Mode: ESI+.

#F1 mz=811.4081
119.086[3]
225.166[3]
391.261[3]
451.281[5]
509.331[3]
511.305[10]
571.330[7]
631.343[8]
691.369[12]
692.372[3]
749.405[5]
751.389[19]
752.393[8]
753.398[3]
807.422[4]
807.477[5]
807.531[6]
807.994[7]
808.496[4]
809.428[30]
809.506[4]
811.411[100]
Ion formula probably C39H64NaO16+. This scan alone may not settle the call. Estimated probability 0.80. It comes off at 6.5 min.
Assigned peaks: 811.411 precursor; 749.405 C38H62NaO13+ loss of CH2O3; 631.343 C33H52NaO10+; 571.330 C26H51O13+; 511.305 C29H44NaO6+; 509.331 C25H49O10+; 451.281 C27H40NaO4+; 119.086 C9H11+

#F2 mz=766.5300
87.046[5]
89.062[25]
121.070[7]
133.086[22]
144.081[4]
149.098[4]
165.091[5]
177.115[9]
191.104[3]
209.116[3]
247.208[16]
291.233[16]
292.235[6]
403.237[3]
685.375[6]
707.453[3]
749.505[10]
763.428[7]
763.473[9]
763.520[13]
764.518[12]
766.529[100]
Ion formula probably C39H76NO13+. This scan alone may not settle the call. It comes off at 6.4 min.

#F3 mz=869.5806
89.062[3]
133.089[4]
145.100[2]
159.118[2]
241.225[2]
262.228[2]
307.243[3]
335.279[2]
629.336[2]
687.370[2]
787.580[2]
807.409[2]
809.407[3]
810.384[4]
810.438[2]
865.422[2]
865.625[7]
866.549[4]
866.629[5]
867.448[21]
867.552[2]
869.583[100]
Ion formula probably C42H86NaO16+. Another ion of the same compound would help confirm this. It comes off at 6.6 min.

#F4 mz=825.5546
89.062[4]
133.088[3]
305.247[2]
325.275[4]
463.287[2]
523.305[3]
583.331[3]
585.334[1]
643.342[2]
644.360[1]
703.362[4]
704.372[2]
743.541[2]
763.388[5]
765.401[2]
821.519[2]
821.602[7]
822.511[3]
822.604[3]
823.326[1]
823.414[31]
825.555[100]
Ion formula probably C40H82NaO15+. Another ion of the same compound would help confirm this. It comes off at 6.6 min.

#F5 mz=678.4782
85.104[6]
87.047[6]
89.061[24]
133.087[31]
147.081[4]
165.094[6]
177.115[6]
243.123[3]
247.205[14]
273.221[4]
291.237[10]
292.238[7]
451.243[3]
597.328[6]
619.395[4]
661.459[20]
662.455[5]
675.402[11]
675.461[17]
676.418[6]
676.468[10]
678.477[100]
Ion formula C35H68NO11+; adduct and structure open. This scan alone may not settle the call. It comes off at 6.4 min.

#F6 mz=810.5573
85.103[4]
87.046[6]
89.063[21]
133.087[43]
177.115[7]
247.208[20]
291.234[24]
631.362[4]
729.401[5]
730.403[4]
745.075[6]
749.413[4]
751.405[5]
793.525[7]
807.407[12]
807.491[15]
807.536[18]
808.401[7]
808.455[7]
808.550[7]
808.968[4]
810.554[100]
Ion formula probably C41H80NO14+. It comes off at 6.4 min.

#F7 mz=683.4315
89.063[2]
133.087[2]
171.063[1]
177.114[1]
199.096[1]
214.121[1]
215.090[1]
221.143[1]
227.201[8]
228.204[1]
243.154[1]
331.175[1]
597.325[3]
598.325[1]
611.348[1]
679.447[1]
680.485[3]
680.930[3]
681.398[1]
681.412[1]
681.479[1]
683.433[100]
Ion formula probably C35H64NaO11+. Another ion of the same compound would help confirm this. It comes off at 6.4 min.

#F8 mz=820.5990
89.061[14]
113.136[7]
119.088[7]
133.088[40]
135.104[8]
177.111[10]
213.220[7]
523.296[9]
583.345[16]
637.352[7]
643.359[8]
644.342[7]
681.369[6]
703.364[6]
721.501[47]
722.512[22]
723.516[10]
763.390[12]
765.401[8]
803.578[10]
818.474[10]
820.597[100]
Ion formula probably C40H86NO15+. This scan alone may not settle the call. It comes off at 6.6 min.

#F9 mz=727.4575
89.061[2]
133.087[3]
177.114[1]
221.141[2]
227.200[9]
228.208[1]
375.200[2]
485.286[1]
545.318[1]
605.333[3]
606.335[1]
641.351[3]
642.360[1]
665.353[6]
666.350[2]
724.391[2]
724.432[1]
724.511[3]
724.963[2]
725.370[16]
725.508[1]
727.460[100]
Ion formula probably C37H68NaO12+. Another ion of the same compound would help confirm this. It comes off at 6.4 min.

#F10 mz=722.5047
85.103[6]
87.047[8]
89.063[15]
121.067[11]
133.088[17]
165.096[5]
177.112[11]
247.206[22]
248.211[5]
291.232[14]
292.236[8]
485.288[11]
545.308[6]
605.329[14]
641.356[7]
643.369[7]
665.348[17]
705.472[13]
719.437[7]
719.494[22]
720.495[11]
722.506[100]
Ion formula C37H72NO12+; adduct and structure open. It comes off at 6.4 min.

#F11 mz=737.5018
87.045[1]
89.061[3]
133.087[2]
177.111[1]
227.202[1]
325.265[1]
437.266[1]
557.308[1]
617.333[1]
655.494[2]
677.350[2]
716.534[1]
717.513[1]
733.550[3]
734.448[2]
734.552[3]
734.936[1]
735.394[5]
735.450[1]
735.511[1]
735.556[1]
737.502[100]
Ion formula probably C36H74NaO13+. Another ion of the same compound would help confirm this. It comes off at 6.6 min.

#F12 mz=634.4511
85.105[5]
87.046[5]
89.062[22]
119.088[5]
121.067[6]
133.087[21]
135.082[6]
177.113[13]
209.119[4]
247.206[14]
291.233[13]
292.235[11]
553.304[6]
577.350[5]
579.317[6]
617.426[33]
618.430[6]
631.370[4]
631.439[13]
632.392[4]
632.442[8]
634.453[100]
Ion formula C33H64NO10+; adduct and structure open. This scan alone may not settle the call. It comes off at 6.4 min.

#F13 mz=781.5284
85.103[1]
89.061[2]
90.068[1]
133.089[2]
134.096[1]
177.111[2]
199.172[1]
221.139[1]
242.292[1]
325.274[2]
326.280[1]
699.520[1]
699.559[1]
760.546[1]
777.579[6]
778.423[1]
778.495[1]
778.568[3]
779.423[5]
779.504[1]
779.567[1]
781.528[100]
Ion formula probably C38H78NaO14+. Another ion of the same compound would help confirm this. It comes off at 6.6 min.

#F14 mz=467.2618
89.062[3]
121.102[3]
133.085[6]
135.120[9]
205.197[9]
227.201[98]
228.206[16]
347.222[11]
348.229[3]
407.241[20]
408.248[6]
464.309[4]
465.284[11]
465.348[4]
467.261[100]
Likely formula C23H40O8 ([M+Na]+, ion C23H40NaO8+). Estimated probability 0.84. It comes off at 6.4 min.
Assigned peaks: 467.261 precursor; 407.241 C21H36NaO6+ loss of C2H4O2; 347.222 C21H31O4+; 227.201 C14H27O2+

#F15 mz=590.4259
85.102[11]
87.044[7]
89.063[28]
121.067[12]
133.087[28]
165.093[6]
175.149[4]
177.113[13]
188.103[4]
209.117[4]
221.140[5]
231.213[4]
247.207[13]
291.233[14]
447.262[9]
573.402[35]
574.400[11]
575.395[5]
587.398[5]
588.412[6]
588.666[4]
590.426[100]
Tentatively CCCCCCCCCc1ccc(OCCOCCOCCOCCOCCOCCOCCOCCO)cc1 or a related isomer (C31H56O9, [M+NH4]+). Estimated probability 0.50. It comes off at 6.5 min.
Assigned peaks: 590.426 precursor; 573.402 C31H57O9+ loss of NH3; 291.233 C19H31O2+; 247.207 C17H27O+; 209.117 C12H17O3+; 175.149 C13H19+; 87.044 C4H7O2+
Candidates for C31H56O9 [M+NH4]+, with the chance of each: CCCCCCC(C)(C)c1ccc(OCCOCCOCCOCCOCCOCCOCCOCCO)cc1: 0.19; CCCCCCCCCc1ccc(OCCOCCOCCOCCOCCOCCOCCOCCO)cc1: 0.18; none of these: 0.63

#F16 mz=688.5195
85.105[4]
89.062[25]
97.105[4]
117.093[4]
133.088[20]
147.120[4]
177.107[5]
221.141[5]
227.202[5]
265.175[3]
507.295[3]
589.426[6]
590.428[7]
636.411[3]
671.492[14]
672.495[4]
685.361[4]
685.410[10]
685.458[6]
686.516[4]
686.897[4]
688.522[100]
Ion formula probably C34H74NO12+. It comes off at 6.6 min.

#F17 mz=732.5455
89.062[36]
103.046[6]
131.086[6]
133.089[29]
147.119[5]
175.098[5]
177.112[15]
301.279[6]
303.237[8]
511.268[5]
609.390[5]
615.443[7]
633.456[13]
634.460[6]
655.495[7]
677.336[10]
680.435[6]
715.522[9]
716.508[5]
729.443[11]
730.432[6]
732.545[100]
Ion formula probably C36H78NO13+. It comes off at 6.6 min.

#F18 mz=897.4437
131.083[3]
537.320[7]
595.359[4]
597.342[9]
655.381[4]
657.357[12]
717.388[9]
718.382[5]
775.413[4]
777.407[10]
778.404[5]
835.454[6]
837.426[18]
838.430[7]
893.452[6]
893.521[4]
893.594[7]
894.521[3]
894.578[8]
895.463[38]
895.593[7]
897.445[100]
Ion formula probably C43H70NaO18+. This scan alone may not settle the call. Estimated probability 0.71. It comes off at 6.6 min.
Assigned peaks: 897.445 precursor; 778.404 C39H63NaO14+•; 777.407 C41H61O14+; 775.413 C38H63O16+; 657.357 C35H54NaO10+; 655.381 C36H56NaO9+; 595.359 C34H52NaO7+

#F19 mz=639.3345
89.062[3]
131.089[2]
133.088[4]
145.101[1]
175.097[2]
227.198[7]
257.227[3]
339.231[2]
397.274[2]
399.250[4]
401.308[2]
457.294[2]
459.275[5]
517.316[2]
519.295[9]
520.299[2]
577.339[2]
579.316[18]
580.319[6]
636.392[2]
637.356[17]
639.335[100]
Ion formula probably C31H52NaO12+. This scan alone may not settle the call. Estimated probability 0.79. It comes off at 6.5 min.
Assigned peaks: 639.335 precursor; 517.316 C30H45O7+; 399.250 C23H36NaO4+; 257.227 C19H29+; 175.097 C8H15O4+; 145.101 C11H13+

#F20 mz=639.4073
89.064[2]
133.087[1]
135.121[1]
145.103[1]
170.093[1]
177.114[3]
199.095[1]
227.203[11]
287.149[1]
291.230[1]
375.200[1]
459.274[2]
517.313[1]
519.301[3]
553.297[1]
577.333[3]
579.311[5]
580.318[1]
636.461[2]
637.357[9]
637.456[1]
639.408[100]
Ion formula C33H60NaO10+; adduct and structure open. Another ion of the same compound would help confirm this. It comes off at 6.5 min.

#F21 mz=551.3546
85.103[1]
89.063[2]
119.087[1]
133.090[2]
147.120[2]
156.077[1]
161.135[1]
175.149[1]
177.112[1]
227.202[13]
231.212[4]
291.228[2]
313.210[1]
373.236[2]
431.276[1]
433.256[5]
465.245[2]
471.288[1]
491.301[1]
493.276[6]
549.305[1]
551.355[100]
Ion formula probably C29H52NaO8+. Another ion of the same compound would help confirm this. It comes off at 6.5 min.

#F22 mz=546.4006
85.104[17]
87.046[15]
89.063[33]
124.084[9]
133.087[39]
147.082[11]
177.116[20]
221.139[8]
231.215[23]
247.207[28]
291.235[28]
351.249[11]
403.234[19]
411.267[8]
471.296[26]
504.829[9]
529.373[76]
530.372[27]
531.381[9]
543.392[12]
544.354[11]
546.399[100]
Ion formula C29H56NO8+; adduct and structure open. This scan alone may not settle the call. It comes off at 6.5 min.

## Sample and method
Species: Homo sapiens
Instrument: maXis
Study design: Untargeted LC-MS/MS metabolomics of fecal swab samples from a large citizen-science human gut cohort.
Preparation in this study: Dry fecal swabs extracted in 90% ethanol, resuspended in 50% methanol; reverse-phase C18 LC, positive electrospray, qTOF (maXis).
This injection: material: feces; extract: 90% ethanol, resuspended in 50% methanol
Study: AmericanGut3K dataset
